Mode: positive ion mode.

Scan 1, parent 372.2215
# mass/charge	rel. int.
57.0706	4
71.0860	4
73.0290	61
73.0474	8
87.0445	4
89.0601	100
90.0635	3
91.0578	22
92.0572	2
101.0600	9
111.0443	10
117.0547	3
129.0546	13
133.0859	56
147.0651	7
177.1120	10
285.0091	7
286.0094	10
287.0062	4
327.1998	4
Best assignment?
Peaks explained: 89.0601 C4H9O2+, 73.0290 C3H5O2+. Ion C15H34NO9+, likely [M+NH4]+ of C15H30O9; structure open. Likely class: Carboxylic acids and derivatives. Observed at 446 s.
Possible structures for C15H30O9 [M+NH4]+ (probability): 25% O=C(O)CCOCCOCCOCCOCCOCCOCCO; 10% O=COCCOCCOCCOCCOCCOCCOCCO (in silico); 65% none of these

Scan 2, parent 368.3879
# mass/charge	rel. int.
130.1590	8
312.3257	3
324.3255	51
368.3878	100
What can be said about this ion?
Tentative composition C24H50NO+. Observed at 44 s.

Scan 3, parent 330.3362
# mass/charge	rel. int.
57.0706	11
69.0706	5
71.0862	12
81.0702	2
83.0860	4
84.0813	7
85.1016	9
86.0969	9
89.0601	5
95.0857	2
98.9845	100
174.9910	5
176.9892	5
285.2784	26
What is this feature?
Ion C20H44NO2+, likely [M+NH4]+ of C20H40O2; structure open. Much of the strong signal is not assigned to this ion. Observed at 47 s.

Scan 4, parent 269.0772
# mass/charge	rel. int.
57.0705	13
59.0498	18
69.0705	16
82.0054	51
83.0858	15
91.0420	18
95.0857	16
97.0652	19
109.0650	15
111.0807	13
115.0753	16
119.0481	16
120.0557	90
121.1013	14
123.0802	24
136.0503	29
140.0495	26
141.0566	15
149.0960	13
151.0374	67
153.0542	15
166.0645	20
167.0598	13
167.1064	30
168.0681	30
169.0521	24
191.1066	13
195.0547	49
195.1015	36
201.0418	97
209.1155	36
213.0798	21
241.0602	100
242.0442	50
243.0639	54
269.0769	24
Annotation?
Fragments with one fitting formula: 120.0557 C6H6N3+, 97.0652 C6H9O+, 59.0498 C3H7O+. Tentative formulas, best first: C12H9N6O2+ 0.35. Observed at 530 s.

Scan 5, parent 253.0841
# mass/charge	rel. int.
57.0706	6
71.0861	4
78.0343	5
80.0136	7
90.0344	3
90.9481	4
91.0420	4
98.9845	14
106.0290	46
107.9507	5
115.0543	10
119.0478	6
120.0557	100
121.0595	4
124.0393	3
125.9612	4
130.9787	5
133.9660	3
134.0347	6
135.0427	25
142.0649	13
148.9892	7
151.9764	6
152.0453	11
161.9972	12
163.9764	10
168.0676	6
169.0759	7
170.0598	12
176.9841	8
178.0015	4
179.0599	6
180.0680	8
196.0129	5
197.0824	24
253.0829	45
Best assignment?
Fragments with one fitting formula: 120.0557 C6H6N3+, 115.0543 C9H7+, 80.0136 C4H2NO+. Observed at 57 s.

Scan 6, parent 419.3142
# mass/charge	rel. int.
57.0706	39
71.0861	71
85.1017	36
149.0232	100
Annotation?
Main product ions: 149.0232 C8H5O3+, 85.1017 C6H13+, 71.0861 C5H11+, 57.0706 C4H9+. Ion C26H43O4+, likely [M+H]+ of C26H42O4; structure open. Likely class: Benzene and substituted derivatives. Observed at 186 s.
Possible structures for C26H42O4 [M+H]+ (probability): 30% Diisononyl phthalate, CC(C)CCCCCCOC(=O)c1ccccc1C(=O)OCCCCCCC(C)C; 5% Bis(3,5,5-trimethylhexyl) phthalate, CC(CCOC(=O)c1ccccc1C(=O)OCCC(C)CC(C)(C)C)CC(C)(C)C; 3% bis(2,4-dimethylheptyl) benzene-1,2-dicarboxylate, CCCC(C)CC(C)COC(=O)c1ccccc1C(=O)OCC(C)CC(C)CCC; 62% none of these

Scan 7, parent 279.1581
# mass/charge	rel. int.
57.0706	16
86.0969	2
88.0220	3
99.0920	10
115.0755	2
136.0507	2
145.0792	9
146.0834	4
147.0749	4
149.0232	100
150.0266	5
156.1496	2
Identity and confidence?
Ion C16H23O4+, likely [M+H]+ of C16H22O4; structure open. Likely class: Benzene and substituted derivatives. This scan alone may not settle the call. Observed at 445 s.
Possible structures for C16H22O4 [M+H]+ (probability): 22% Dibutyl phthalate, CCCCOC(=O)c1ccccc1C(=O)OCCCC; 18% Diisobutyl phthalate, CC(C)COC(=O)c1ccccc1C(=O)OCC(C)C; 5% MEHP, CCCCC(CC)COC(=O)c1ccccc1C(=O)O; 55% none of these

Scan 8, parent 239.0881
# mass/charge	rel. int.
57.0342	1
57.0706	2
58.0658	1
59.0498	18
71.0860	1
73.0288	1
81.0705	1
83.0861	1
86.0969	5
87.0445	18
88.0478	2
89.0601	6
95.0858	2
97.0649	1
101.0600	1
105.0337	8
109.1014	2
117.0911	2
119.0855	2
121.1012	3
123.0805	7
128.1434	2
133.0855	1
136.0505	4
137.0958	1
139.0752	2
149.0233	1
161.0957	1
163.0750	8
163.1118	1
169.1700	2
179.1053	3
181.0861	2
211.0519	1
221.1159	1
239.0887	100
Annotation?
Fragments with one fitting formula: 123.0805 C8H11O+, 89.0601 C4H9O2+, 87.0445 C4H7O2+. Commonly read as 89.0601 (polyethylene glycol unit), though other structures fit. Observed at 542 s.

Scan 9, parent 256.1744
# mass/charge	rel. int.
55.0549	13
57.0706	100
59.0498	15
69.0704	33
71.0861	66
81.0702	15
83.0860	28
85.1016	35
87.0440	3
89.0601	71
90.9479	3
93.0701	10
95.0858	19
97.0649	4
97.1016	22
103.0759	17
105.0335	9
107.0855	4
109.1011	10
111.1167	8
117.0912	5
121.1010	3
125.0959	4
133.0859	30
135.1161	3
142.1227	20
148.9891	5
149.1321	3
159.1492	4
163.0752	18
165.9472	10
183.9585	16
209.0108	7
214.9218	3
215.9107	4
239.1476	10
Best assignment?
[M+NH4]+ of C10H22O6, probably pentaethylene glycol, OCCOCCOCCOCCOCCO. This scan alone may not settle the call. Observed at 250 s.
Possible structures for C10H22O6 [M+NH4]+ (probability): 75% pentaethylene glycol, OCCOCCOCCOCCOCCO; 25% none of these

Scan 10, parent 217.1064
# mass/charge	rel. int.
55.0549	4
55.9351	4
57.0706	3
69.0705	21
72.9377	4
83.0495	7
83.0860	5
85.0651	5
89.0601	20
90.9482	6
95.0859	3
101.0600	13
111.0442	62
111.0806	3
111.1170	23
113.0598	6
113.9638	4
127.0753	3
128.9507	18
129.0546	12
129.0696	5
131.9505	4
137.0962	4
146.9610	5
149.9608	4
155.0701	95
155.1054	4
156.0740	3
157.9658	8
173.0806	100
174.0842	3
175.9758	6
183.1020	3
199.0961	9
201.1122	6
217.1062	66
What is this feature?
[M+H]+ of C10H16O5; best candidate, uncertain: Lactone G (AA-DEG), O=C1CCCCC(=O)OCCOCCO1. Observed at 602 s.
Possible structures for C10H16O5 [M+H]+ (probability): 60% Lactone G (AA-DEG), O=C1CCCCC(=O)OCCOCCO1; 40% none of these

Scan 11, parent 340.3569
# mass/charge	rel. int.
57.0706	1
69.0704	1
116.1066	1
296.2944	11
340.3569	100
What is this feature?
Tentative composition C22H46NO+. This scan alone may not settle the call. Observed at 8 s.

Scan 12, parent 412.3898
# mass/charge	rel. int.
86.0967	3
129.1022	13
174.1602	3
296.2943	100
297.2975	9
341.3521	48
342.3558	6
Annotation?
Tentative composition C24H50N3O2+. Observed at 49 s.

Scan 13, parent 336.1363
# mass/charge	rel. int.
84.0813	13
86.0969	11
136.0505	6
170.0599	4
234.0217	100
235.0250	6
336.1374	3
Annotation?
Fragments with one fitting formula: 136.0505 C6H6N3O+, 86.0969 C5H12N+, 84.0813 C5H10N+. Observed at 570 s.

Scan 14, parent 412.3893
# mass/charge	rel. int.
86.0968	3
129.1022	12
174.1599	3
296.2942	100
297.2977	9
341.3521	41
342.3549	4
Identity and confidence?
Tentative composition C24H50N3O2+. Observed at 6 s.

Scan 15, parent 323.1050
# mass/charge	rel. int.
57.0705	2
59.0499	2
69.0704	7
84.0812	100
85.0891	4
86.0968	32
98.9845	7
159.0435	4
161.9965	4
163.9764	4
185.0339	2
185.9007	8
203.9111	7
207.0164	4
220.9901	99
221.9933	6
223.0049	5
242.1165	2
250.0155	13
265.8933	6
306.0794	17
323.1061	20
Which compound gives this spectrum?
Neutral losses: NH3 to 306.0794. Main product ions: 306.0794 C15H16NO4S+, 86.0968 C5H12N+, 84.0812 C5H10N+, 69.0704 C5H9+. Tentative composition C15H19N2O4S+. Observed at 308 s.

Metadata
Source given for the study: environmental samples
Method: carboxylic derivatization
Dataset: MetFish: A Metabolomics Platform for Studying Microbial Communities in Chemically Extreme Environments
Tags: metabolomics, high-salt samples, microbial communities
